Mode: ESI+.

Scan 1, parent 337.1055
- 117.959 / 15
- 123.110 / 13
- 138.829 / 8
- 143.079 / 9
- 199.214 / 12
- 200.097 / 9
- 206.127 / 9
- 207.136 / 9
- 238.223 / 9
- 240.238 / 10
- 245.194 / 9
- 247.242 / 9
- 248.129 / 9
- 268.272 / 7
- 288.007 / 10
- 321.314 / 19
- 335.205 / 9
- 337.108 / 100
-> Best ion formula, uncertain: C18H18NaO5+. This ion alone may not settle the call. Eluted at 528 s.

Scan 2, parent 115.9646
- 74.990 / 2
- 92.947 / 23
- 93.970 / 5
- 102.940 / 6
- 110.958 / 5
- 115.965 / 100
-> Reads as inorganic or metal-containing ion. This scan alone may not settle the call. Eluted at 530 s.

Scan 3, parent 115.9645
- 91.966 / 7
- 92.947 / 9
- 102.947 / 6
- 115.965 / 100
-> Reads as inorganic or metal-containing ion. This scan alone may not settle the call. Eluted at 531 s.

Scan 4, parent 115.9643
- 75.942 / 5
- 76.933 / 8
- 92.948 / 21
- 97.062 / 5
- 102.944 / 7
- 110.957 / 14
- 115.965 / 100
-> Reads as inorganic or metal-containing ion. Eluted at 532 s.

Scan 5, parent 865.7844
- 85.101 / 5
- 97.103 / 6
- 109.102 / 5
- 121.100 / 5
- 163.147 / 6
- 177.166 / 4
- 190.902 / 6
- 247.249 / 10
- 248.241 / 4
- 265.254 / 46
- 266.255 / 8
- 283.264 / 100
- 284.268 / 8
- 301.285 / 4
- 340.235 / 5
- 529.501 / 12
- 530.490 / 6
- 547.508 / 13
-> Best ion formula, uncertain: C54H105O7+. This scan alone may not settle the call. Eluted at 534 s.
Annotated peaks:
547.508: C36H67O3+
283.264: C18H35O2+
265.254: C18H33O+
109.102: C8H13+
85.101: C6H13+

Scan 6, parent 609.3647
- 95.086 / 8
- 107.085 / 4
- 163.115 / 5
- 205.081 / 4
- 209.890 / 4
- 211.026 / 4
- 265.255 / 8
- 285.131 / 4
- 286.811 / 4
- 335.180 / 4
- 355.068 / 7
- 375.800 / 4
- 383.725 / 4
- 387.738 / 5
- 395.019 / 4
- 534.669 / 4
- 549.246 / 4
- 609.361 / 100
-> Best ion formula, uncertain: C33H53O10+. Eluted at 535 s.

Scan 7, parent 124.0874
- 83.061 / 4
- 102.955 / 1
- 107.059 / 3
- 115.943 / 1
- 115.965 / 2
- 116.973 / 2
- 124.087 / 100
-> Composition C6H10N3+; not identified further. This scan alone may not settle the call. Eluted at 538 s.

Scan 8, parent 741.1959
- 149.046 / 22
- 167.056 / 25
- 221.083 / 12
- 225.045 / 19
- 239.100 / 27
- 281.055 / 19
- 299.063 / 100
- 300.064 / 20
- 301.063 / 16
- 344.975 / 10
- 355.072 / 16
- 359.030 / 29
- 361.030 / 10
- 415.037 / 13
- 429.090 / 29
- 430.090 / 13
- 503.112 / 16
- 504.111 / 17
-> Reads as siloxane background ion. Eluted at 540 s.

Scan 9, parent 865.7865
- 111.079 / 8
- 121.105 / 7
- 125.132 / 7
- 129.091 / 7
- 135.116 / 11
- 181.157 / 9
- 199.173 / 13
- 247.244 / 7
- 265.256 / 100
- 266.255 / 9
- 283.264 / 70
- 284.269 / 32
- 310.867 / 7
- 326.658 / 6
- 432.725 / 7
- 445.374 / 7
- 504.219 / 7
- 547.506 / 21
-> Best ion formula, uncertain: C54H105O7+. This scan alone may not settle the call. Eluted at 542 s.

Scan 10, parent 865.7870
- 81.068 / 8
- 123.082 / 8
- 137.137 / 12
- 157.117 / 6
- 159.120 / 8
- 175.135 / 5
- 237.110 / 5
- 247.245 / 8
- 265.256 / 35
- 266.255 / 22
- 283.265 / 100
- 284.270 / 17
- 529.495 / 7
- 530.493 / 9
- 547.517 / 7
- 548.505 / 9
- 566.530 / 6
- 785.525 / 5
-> Best ion formula, uncertain: C54H105O7+. Eluted at 543 s.
Annotated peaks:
283.265: C18H35O2+

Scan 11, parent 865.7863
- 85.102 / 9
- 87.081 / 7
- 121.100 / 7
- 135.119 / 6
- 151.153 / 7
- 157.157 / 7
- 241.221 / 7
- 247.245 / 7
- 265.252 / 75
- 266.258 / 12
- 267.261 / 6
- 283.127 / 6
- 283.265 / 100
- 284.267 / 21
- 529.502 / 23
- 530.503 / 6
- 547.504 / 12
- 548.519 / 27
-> Best ion formula, uncertain: C54H105O7+. Eluted at 544 s.
Annotated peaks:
283.265: C18H35O2+
265.252: C18H33O+
121.100: C9H13+
87.081: C5H11O+
85.102: C6H13+

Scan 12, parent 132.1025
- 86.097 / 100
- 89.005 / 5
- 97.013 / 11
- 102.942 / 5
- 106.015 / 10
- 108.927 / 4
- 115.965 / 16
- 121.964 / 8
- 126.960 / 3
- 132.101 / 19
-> [M+H]+ of C6H13NO2; a weak lead is Leucine, CC(C)CC(N)C(=O)O or something close to it. Likely class: Carboxylic acids and derivatives. Eluted at 544 s.
Annotated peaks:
132.101: C6H14NO2+ precursor
86.097: C5H12N+ loss of CH2O2
Candidates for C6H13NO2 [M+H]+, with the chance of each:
Leucine, CC(C)CC(N)C(=O)O (0.51)
Isoleucine, CCC(C)C(N)C(=O)O (0.07)
not listed (0.42)

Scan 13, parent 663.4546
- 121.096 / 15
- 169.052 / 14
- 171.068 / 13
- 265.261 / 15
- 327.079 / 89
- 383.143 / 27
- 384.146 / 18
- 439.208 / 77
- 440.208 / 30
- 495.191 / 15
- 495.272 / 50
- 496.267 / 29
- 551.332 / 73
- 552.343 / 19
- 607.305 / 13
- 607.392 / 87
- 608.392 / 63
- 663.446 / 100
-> Losses from the precursor: C4H8 to 607.392. Formula: undetermined. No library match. Eluted at 544 s.

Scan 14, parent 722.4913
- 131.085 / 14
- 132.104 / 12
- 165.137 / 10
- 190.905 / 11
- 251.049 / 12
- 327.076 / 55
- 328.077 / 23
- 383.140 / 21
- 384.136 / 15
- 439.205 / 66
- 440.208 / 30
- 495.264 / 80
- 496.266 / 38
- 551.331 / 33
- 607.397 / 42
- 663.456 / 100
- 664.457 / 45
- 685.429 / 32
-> Best ion formula, uncertain: C44H69NO5P+. Eluted at 546 s.
Annotated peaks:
663.456: C42H64O4P+ loss of C2H5NO
551.331: C34H48O4P+
495.264: C30H40O4P+
439.205: C26H32O4P+
384.136: C21H23NO4P+
383.140: C22H24O4P+
327.076: C18H16O4P+
131.085: C10H11+

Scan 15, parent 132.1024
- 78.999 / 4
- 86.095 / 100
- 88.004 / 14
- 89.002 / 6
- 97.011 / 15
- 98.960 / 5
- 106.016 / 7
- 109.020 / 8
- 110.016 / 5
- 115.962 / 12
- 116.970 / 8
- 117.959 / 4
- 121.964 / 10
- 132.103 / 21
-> Composition C6H14NO2+; not identified further. This scan alone may not settle the call. Eluted at 546 s.

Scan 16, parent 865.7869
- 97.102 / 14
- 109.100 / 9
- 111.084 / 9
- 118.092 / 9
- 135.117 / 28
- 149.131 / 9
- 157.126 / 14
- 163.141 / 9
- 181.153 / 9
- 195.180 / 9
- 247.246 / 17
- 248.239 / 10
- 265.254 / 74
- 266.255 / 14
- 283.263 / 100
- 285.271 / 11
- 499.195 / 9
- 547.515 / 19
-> Best ion formula, uncertain: C54H105O7+. Eluted at 547 s.
Annotated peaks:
283.263: C18H35O2+
265.254: C18H33O+
135.117: C10H15+
97.102: C7H13+

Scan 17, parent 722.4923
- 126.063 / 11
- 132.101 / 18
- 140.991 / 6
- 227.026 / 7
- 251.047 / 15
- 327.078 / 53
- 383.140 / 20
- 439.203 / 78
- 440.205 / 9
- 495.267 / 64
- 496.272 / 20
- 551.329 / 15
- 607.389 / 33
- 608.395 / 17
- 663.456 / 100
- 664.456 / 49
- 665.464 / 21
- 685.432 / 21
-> Best ion formula, uncertain: C44H69NO5P+. Eluted at 548 s.
Annotated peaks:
663.456: C42H64O4P+ loss of C2H5NO
608.395: C38H57O4P+•
607.389: C38H56O4P+
551.329: C34H48O4P+
495.267: C30H40O4P+
439.203: C26H32O4P+
383.140: C22H24O4P+
327.078: C18H16O4P+
251.047: C12H12O4P+

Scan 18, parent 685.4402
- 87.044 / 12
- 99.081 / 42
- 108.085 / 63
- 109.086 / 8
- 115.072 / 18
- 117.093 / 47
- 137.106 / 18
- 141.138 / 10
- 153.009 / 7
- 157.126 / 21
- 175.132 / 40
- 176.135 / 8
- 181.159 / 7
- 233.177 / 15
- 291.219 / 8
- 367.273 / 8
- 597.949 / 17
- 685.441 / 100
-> Best ion formula, uncertain: C42H63NaO4P+. This ion alone may not settle the call. Eluted at 549 s.

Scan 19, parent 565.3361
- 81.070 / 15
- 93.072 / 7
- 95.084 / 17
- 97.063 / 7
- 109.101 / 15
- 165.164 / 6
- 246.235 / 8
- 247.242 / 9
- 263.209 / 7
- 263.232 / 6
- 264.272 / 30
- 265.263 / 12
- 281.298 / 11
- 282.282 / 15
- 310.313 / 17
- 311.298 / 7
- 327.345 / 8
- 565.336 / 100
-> Low-mass fragments fit 165.164 C12H21+, 109.101 C8H13+, 81.070 C6H9+. Formula: undetermined. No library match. Eluted at 549 s.

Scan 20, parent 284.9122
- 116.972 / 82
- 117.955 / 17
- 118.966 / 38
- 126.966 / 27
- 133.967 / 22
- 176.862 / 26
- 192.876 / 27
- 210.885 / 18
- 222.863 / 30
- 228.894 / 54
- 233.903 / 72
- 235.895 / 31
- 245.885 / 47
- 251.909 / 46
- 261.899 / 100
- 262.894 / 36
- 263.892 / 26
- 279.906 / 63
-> Reads as inorganic or metal-containing ion. This scan alone may not settle the call. Eluted at 549 s.

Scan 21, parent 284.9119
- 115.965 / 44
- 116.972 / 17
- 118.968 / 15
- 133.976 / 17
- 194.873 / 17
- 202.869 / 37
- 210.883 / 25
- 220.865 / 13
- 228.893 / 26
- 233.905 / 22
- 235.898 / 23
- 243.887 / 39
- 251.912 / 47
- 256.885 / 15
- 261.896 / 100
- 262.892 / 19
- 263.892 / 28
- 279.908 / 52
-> Reads as inorganic or metal-containing ion. This scan alone may not settle the call. Eluted at 550 s.

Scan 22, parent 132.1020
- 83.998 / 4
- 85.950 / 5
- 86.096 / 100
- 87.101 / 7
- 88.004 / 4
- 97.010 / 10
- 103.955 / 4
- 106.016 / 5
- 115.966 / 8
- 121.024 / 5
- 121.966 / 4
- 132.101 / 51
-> Ion C6H14NO2+, likely [M+H]+ of C6H13NO2; structure open. Likely class: Carboxylic acids and derivatives. This scan alone may not settle the call. Eluted at 550 s.
Annotated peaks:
132.101: C6H14NO2+ precursor
86.096: C5H12N+ loss of CH2O2
Candidates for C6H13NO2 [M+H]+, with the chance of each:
Leucine, CC(C)CC(N)C(=O)O (0.47)
Isoleucine, CCC(C)C(N)C(=O)O (0.06)
not listed (0.47)

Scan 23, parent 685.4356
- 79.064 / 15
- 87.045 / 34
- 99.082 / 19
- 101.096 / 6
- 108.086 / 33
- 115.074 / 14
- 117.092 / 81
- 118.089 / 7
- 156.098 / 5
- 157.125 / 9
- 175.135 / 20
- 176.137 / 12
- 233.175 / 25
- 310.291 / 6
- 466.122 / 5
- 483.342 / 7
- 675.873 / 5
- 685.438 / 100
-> Composition C42H63NaO4P+; not identified further. This ion alone may not settle the call. Eluted at 551 s.

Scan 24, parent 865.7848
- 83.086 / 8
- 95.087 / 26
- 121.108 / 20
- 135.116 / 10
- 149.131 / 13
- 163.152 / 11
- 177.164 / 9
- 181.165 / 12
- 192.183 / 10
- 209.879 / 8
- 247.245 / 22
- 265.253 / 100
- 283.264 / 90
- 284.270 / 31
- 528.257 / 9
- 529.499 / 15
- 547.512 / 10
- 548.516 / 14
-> Best ion formula, uncertain: C54H105O7+. Eluted at 551 s.
Annotated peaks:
547.512: C36H67O3+
283.264: C18H35O2+
265.253: C18H33O+
177.164: C13H21+
135.116: C10H15+
83.086: C6H11+

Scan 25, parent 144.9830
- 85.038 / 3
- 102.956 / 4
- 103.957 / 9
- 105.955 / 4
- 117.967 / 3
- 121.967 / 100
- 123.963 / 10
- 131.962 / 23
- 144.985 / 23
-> Reads as inorganic or metal-containing ion. Eluted at 551 s.

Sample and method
Instrument: maXis
Run details: run type: blank
Data set: CMI - UVA Fecal Metabolomics 10.11.2018
MassIVE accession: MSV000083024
